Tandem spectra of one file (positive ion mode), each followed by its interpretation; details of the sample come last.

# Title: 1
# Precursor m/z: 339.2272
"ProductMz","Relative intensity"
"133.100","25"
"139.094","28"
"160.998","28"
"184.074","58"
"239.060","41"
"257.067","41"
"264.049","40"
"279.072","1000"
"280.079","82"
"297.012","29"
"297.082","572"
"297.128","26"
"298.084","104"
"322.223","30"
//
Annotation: Tentative composition C21H32NaO2+. Another ion of the same compound would help confirm this. Some main peaks are unassigned, so the spectrum may be mixed. Retention 7.7 min.

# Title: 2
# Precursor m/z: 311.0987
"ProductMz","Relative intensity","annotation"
"121.101","23",""
"135.113","20",""
"257.074","23",""
"259.069","57","C11H10F3N2O2+"
"264.052","71",""
"271.243","25",""
"277.067","22",""
"279.072","1000","C14H10F3N2O+"
"280.076","162",""
"291.089","22",""
//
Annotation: [M+H]+ of C15H13F3N2O2; best candidate, uncertain: COC(=O)c1cccnc1Nc1cccc(C(F)(F)F)c1C. Retention 7.7 min.
Candidates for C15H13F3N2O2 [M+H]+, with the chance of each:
- COC(=O)c1cccnc1Nc1cccc(C(F)(F)F)c1C: 69%
- something else: 31%

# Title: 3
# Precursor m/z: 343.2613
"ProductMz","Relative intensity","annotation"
"117.066","365",""
"119.082","489",""
"121.098","455",""
"131.084","1000","C10H11+"
"133.099","667","C10H13+"
"145.101","783","C11H13+"
"147.115","625","C11H15+"
"159.117","613","C12H15+"
"171.116","550","C13H15+"
"173.133","688","C13H17+"
"187.116","391",""
"187.147","364","C14H19+"
"215.181","373",""
"343.258","422","precursor"
//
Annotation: A weak lead: FA 22:6 methyl ester, C23H34O2, [M+H]+. Retention 7.8 min.

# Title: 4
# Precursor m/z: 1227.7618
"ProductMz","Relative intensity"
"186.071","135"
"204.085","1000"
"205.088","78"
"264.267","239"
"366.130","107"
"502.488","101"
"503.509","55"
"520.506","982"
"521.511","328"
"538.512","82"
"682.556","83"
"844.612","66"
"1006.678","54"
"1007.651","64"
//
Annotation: [M+H]+ of C60H110N2O23; a weak lead is CCCCCCCCCCCCCC=CC(O)C(COC1OC(CO)C(OC2OC(COC3OC(CO)C(O)C(O)C3NC(C)=O)C(O)C(OC3OC(CO)C(O)C(O)C3O)C2O)C(O)C1O)NC(=O)CCCCCCCCCCCCCCC or something close to it. Retention 7.9 min.

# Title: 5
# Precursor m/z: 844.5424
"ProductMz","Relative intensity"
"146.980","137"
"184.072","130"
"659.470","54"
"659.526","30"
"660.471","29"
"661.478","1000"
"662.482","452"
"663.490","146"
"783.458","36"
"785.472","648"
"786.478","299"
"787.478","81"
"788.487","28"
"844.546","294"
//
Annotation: No confident formula. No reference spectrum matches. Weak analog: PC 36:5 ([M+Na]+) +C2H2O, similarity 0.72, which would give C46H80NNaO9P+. Retention 8.0 min.

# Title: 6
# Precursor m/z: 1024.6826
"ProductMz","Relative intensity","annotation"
"236.235","613","C16H30N+"
"237.235","168",""
"254.249","105",""
"264.266","1000","C18H34N+"
"265.272","188",""
"282.279","113","C18H36NO+"
"502.495","184","C34H64NO+"
"503.496","81",""
"520.405","57",""
"520.507","942",""
"521.508","444",""
"522.515","82",""
"682.561","69","C40H76NO7+"
"1006.657","70","C52H96NO17+"
//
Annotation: [M+H]+ of C52H97NO18; a weak lead is iGb3Cer d18:1/16:0, CCCCCCCCCCCCCC=CC(O)C(COC1OC(CO)C(OC2OC(CO)C(O)C(OC3OC(CO)C(O)C(O)C3O)C2O)C(O)C1O)NC(=O)CCCCCCCCCCCCCCC or something close to it. Class: Sphingolipids. Retention 8.1 min.
Candidates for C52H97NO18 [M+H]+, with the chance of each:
- CCCCCCCCCCCCCC=CC(O)C(COC1OC(CO)C(OC2OC(CO)C(OC3OC(CO)C(O)C(O)C3O)C(O)C2O)C(O)C1O)NC(=O)CCCCCCCCCCCCCCC: 20%
- iGb3Cer d18:1/16:0, CCCCCCCCCCCCCC=CC(O)C(COC1OC(CO)C(OC2OC(CO)C(O)C(OC3OC(CO)C(O)C(O)C3O)C2O)C(O)C1O)NC(=O)CCCCCCCCCCCCCCC: 10%
- CCCCCCCCCCCCCC=CC(O)C(COC1OC(COC2OC(COC3OC(CO)C(O)C(O)C3O)C(O)C(O)C2O)C(O)C(O)C1O)NC(=O)CCCCCCCCCCCCCCC: 6%
- something else: 64%

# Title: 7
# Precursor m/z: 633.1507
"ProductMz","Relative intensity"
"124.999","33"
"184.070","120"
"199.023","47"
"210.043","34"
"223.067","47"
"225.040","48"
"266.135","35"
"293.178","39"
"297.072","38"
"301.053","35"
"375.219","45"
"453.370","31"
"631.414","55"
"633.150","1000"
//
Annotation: Reads as siloxane background ion. A better scan would help confirm this. Retention 8.1 min.

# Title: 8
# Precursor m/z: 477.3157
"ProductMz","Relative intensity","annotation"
"107.042","61",""
"125.041","48",""
"125.058","106",""
"135.043","114","C8H7O2+"
"153.054","338","C8H9O3+"
"171.062","951",""
"172.064","92",""
"193.054","68",""
"253.067","49",""
"305.135","66","C15H22NaO5+"
"305.168","164","C16H26NaO4+"
"365.190","354","C18H30NaO6+"
"417.296","202",""
"477.317","1000","precursor"
//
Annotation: C26H46NaO6+; most likely C26H46O6 as [M+Na]+. No structure assigned. Retention 8.1 min.
Candidates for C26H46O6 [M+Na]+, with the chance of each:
- CCCCC(CC)COC(=O)C1CCC(OC(C)=O)CC1C(=O)OCC(CC)CCCC (in silico): 6%
- CCCCC(CC)COC(=O)C1CC(OC(C)=O)CC(C(=O)OCC(CC)CCCC)C1 (in silico): 4%
- something else: 90%

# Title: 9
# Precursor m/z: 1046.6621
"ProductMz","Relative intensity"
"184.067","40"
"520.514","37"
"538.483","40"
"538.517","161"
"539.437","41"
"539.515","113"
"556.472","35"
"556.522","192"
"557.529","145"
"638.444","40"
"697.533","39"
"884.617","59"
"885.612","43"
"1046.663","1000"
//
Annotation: Tentative composition C52H97NNaO18+. A better scan would help confirm this. Retention 8.1 min.

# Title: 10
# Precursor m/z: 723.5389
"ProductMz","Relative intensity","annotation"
"146.981","93",""
"184.071","1000",""
"185.073","43",""
"413.262","35",""
"540.473","263",""
"541.473","113",""
"542.477","20",""
"664.459","147","C36H68NNaO6P+"
"665.467","80",""
"666.473","25",""
"723.543","49","precursor"
//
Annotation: Tentative composition C39H77N2NaO6P+. Retention 8.2 min.

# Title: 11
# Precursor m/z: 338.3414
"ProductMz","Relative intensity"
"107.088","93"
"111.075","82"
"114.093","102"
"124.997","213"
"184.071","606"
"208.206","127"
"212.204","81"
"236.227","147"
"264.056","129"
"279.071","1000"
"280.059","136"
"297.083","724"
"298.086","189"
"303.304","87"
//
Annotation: No confident formula. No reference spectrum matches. Retention 8.2 min.

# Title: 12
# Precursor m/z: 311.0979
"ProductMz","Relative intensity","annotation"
"117.089","28",""
"239.051","22",""
"251.060","21",""
"259.072","69",""
"264.048","127",""
"265.053","26",""
"271.264","120",""
"279.072","1000","C14H10F3N2O+"
"280.077","184",""
"281.080","46",""
"291.091","68","C15H13F2N2O2+"
"311.094","251","precursor"
//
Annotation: [M+H]+ of C15H13F3N2O2; best candidate, uncertain: COC(=O)c1cccnc1Nc1cccc(C(F)(F)F)c1C. Retention 8.3 min.
Candidates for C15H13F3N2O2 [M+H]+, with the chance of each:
- COC(=O)c1cccnc1Nc1cccc(C(F)(F)F)c1C: 66%
- something else: 34%

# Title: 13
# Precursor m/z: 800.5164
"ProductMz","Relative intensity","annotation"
"119.084","34",""
"146.982","155","C4H4O4P+"
"183.108","34",""
"184.071","1000","C5H15NO4P+"
"185.080","42","C9H13O4+"
"383.293","88",""
"384.282","36",""
"615.512","35",""
"617.454","222",""
"618.421","47",""
"618.468","84",""
"741.435","92","C43H66O8P+"
"742.462","49",""
"800.505","84",""
//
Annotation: Probably PC 38:9, C46H74NO8P, as [M+H]+. A better scan would help confirm this. Retention 8.5 min.

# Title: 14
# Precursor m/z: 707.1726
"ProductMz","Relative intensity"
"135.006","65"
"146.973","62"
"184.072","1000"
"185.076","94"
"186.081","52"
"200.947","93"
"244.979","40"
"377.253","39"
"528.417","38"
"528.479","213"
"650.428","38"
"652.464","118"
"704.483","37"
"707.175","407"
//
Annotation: Reads as siloxane background ion. A better scan would help confirm this. Retention 8.6 min.

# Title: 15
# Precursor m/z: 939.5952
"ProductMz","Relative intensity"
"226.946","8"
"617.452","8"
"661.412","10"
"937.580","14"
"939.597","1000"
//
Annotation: Tentative composition C51H88O13P+. A better scan would help confirm this. Retention 8.6 min.

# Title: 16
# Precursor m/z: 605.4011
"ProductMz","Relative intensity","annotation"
"161.059","121","C10H9O2+"
"179.069","136","C10H11O3+"
"207.064","165","C11H11O4+"
"225.074","834","C11H13O5+"
"226.078","134",""
"321.132","76","C17H21O6+"
"349.236","70",""
"433.248","139","C23H38NaO6+"
"493.270","223","C25H42NaO8+"
"545.379","280",""
"546.383","104",""
"602.428","83",""
"603.439","110",""
"605.401","1000","precursor"
//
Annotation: Tentative composition C33H58NaO8+. Retention 8.6 min.

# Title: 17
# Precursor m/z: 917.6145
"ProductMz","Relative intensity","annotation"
"415.174","1000","C23H27O7+"
"416.183","232",""
"471.175","102",""
"471.235","818","C27H35O7+"
"472.235","266",""
"527.300","902","C31H43O7+"
"528.304","230",""
"563.230","242",""
"564.233","114",""
"581.232","231","C32H37O10+"
"582.240","128",""
"619.294","203",""
"620.307","102",""
"675.330","126",""
//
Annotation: Tentative composition C56H85O10+. Retention 8.6 min.
Candidates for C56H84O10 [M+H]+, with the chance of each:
- CC(C)(C)c1cc(CCC(=O)OCC(CO)(COC(=O)CCc2cc(C(C)(C)C)c(O)c(C(C)(C)C)c2)COC(=O)CCc2cc(C(C)(C)C)c(O)c(C(C)(C)C)c2)cc(C(C)(C)C)c1O: 47%
- something else: 53%

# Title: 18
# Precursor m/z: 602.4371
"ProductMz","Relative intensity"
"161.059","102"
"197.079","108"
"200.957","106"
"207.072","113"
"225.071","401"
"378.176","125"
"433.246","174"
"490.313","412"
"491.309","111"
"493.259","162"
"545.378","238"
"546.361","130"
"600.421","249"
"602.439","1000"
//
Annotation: Formula candidates: C36H60NO6+ (72% of fragment height). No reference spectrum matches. Retention 8.6 min.

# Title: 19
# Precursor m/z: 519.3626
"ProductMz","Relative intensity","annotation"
"104.067","14",""
"125.001","14",""
"135.000","41",""
"158.957","15",""
"184.056","25",""
"264.273","30",""
"295.110","55","C13H20NaO6+"
"296.107","15",""
"333.161","21","C17H26NaO5+"
"351.154","15",""
"407.236","310","C21H36NaO6+"
"408.230","42",""
"517.382","38",""
"519.364","1000","precursor"
//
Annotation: C29H52NaO6+; most likely C29H52O6 as [M+Na]+. No structure assigned. A better scan would help confirm this. Retention 8.6 min.

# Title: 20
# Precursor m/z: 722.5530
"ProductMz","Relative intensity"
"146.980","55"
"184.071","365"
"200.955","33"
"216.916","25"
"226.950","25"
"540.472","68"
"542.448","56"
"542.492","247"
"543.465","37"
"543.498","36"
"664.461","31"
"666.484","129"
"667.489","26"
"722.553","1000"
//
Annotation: Mass differences fit C4H8 to 666.484, C6H12O6 to 542.492. No confident formula. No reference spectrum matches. Retention 8.6 min.

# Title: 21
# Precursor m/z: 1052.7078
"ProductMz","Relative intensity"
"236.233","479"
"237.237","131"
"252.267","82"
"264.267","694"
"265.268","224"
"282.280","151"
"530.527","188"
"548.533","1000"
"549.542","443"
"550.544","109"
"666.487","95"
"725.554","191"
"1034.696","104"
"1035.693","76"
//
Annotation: Ion formula C54H102NO18+; adduct and structure open. Some main peaks are unassigned, so the spectrum may be mixed. Retention 8.7 min.

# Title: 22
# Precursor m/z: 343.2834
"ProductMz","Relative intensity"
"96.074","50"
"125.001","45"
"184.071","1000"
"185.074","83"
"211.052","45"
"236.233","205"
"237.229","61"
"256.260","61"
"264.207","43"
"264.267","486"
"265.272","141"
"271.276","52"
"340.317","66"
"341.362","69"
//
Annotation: Formula candidates: C21H35N4+ (61% of fragment height). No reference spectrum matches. Retention 8.7 min.

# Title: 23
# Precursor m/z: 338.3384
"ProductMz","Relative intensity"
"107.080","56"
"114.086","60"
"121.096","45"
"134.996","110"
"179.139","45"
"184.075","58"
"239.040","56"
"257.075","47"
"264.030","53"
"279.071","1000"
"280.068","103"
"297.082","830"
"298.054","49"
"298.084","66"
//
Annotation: Tentative composition C22H44NO+. A better scan would help confirm this. Some main peaks are unassigned, so the spectrum may be mixed. Retention 8.7 min.

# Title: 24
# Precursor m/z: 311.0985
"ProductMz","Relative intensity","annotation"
"210.074","26",""
"211.066","21",""
"257.067","29",""
"259.064","38",""
"264.048","74",""
"265.047","21",""
"279.073","1000","C14H10F3N2O+"
"280.076","177",""
"281.086","21",""
"311.101","152","precursor"
//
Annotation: [M+H]+ of C15H13F3N2O2; best candidate, uncertain: COC(=O)c1cccnc1Nc1cccc(C(F)(F)F)c1C. Retention 8.8 min.
Candidates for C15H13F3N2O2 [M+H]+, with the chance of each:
- COC(=O)c1cccnc1Nc1cccc(C(F)(F)F)c1C: 70%
- something else: 30%

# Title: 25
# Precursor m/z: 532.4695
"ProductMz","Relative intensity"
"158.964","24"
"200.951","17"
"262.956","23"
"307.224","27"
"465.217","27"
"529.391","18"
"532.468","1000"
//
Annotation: Tentative composition C34H62NO3+. A better scan would help confirm this. Retention 8.9 min.

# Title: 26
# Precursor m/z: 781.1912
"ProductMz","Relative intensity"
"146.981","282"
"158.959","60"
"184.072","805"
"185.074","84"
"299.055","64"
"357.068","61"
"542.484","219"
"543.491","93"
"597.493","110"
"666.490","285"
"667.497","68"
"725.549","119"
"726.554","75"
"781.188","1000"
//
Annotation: Reads as siloxane background ion. A better scan would help confirm this. Retention 8.9 min.

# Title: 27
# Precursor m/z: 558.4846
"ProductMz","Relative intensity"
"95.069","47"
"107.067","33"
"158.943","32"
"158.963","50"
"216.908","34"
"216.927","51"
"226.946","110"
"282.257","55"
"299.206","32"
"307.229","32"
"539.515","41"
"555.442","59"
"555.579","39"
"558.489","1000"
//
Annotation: Tentative composition C36H64NO3+. A better scan would help confirm this. Retention 9.0 min.

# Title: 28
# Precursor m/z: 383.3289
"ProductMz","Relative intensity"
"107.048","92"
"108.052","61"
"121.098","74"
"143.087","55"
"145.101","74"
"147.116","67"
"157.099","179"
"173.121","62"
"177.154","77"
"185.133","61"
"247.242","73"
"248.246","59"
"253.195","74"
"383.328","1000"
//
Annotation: Tentative composition C27H43O+. Retention 9.1 min.

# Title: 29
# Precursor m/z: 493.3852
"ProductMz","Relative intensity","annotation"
"156.999","55",""
"158.959","77",""
"184.893","49",""
"223.112","70",""
"236.235","57",""
"252.870","71",""
"269.064","49",""
"269.131","427",""
"270.138","45",""
"381.257","1000","C20H38NaO5+"
"382.265","370",""
"493.379","820","precursor"
//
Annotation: C28H54NaO5+; most likely C28H54O5 as [M+Na]+. No structure assigned. Retention 9.1 min.
Candidates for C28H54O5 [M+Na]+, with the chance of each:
- 2-ethylhexyl 6-[6-(2-ethylhexoxy)-6-oxohexoxy]hexanoate, CCCCC(CC)COC(=O)CCCCCOCCCCCC(=O)OCC(CC)CCCC: 21%
- CCCCC(CC)COC(=O)CC(OCC(CC)CCCC)C(=O)OCC(CC)CCCC (in silico): 3%
- something else: 76%

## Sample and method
Source given for the study: animalia
MS platform: maXis
Preparation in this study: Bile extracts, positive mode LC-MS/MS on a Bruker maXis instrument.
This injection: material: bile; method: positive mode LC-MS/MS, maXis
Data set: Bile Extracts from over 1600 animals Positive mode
